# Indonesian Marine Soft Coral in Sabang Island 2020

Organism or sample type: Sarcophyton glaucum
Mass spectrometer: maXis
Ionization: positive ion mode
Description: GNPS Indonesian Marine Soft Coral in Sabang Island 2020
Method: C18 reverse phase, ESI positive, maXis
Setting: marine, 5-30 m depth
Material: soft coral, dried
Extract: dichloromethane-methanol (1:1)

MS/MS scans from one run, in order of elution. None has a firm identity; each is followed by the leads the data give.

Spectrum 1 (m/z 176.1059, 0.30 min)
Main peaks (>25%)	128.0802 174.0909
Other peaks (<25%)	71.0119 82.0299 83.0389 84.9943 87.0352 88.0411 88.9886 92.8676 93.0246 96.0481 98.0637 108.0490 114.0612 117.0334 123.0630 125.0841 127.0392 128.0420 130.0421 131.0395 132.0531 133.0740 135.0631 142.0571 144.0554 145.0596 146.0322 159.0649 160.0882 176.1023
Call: Not annotated.

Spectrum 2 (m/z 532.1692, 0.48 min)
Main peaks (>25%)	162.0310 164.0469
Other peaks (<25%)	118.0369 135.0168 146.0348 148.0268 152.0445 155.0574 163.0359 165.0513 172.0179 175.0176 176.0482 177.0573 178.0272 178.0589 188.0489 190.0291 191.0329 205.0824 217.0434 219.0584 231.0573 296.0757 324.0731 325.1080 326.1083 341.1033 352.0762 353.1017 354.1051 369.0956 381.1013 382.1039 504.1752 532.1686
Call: No confident match or formula.

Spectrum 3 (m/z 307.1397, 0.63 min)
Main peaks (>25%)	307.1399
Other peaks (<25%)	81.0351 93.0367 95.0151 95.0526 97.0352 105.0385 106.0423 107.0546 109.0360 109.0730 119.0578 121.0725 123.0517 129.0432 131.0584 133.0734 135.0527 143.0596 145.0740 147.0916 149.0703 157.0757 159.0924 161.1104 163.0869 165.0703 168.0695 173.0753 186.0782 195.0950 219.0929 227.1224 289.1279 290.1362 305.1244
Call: Neutral losses: H2O to 289.1279. Small ions: 147.0916 C9H11N2+.

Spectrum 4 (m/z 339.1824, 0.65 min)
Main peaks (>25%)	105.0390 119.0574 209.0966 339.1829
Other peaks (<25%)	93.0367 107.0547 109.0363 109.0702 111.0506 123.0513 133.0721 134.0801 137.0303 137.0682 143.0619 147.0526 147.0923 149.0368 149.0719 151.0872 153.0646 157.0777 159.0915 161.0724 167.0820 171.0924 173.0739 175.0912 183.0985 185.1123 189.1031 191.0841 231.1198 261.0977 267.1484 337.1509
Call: Small ions: 167.0820 C8H11N2O2+.

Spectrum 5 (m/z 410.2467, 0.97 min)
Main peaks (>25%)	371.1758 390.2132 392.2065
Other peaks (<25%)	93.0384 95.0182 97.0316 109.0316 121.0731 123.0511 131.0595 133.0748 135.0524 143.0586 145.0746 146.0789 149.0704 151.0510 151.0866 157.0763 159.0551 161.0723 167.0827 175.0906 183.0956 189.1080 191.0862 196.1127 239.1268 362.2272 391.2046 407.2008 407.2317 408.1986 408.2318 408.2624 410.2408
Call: Small ions: 151.0866 C8H11N2O+.

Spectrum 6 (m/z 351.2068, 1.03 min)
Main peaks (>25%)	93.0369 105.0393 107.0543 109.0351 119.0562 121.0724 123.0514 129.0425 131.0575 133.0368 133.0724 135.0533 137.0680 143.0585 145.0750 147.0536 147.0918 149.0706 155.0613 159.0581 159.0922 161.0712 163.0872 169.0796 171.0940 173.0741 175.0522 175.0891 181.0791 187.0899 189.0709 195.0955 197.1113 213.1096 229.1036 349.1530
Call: Small ions: 147.0918 C9H11N2+.

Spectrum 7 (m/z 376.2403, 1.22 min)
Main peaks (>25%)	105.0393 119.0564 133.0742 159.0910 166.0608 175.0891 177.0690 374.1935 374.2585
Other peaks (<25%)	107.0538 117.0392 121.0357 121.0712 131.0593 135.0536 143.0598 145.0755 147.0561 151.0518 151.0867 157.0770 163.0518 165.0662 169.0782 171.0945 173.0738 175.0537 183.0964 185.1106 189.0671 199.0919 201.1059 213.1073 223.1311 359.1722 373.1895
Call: Small ions: 151.0867 C8H11N2O+, 145.0755 C9H9N2+.

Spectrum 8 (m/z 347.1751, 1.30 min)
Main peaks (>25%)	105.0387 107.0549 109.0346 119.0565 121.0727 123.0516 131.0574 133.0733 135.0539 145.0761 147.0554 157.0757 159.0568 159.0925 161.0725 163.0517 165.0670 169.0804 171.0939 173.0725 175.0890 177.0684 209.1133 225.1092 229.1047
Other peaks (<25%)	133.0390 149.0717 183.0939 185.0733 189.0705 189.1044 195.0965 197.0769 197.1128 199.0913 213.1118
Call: Small ions: 145.0761 C9H9N2+.

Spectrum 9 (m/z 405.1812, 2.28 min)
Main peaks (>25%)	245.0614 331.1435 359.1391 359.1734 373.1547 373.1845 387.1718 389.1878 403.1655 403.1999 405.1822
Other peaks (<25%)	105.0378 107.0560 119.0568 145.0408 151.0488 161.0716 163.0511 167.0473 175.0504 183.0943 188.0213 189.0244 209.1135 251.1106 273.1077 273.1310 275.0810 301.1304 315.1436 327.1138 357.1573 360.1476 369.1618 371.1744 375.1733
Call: Neutral losses: CH4O to 373.1547, C2H6O to 359.1391.

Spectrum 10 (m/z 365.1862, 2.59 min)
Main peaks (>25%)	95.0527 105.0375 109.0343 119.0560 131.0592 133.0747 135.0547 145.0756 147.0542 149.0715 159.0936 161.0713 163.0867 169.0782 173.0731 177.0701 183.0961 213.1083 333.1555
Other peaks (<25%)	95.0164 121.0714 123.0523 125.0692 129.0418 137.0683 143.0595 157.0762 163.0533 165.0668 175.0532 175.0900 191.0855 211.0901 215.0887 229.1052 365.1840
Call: Small ions: 145.0756 C9H9N2+.

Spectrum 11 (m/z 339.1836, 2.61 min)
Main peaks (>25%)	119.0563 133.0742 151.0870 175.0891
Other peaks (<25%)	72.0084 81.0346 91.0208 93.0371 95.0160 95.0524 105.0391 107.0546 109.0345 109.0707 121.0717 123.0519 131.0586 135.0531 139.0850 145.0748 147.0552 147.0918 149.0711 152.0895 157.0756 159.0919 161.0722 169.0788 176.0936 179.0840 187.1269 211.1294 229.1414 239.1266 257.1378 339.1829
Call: Small ions: 151.0870 C8H11N2O+, 147.0918 C9H11N2+, 72.0084 C2H2NO2+.

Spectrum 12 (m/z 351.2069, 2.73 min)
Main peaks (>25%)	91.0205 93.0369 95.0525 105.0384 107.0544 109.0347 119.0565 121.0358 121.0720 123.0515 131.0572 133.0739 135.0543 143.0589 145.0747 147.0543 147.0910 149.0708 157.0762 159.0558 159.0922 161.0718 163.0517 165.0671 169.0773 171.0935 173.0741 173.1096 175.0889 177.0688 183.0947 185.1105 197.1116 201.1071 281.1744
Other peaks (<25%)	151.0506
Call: No annotation.

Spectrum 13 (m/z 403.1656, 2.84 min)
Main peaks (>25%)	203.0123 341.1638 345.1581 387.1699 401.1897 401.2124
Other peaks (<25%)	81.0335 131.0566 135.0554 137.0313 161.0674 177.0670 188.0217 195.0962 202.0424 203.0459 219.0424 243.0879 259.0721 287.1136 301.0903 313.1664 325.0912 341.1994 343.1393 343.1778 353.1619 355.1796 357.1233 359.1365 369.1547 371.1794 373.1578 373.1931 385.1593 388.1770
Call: Neutral losses: C2H6O to 357.1233. Small ions: 81.0335 C5H5O+.

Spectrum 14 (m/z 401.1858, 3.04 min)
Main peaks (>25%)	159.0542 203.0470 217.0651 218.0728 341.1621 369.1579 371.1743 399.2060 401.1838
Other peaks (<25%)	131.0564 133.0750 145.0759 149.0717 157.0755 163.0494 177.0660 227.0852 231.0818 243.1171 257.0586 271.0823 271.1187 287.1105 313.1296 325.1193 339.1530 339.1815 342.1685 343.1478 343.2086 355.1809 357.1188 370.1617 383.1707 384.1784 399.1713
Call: Neutral losses: CH2O to 371.1743, CH4O to 369.1579. Small ions: 145.0759 C9H9N2+.

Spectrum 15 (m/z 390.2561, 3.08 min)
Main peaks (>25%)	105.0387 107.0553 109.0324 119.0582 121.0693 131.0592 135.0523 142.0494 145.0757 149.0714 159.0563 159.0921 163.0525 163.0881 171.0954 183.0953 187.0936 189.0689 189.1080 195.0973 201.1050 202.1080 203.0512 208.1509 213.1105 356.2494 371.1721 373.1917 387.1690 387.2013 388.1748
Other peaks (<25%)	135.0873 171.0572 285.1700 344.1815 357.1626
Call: Small ions: 145.0757 C9H9N2+, 142.0494 C6H8NO3+.
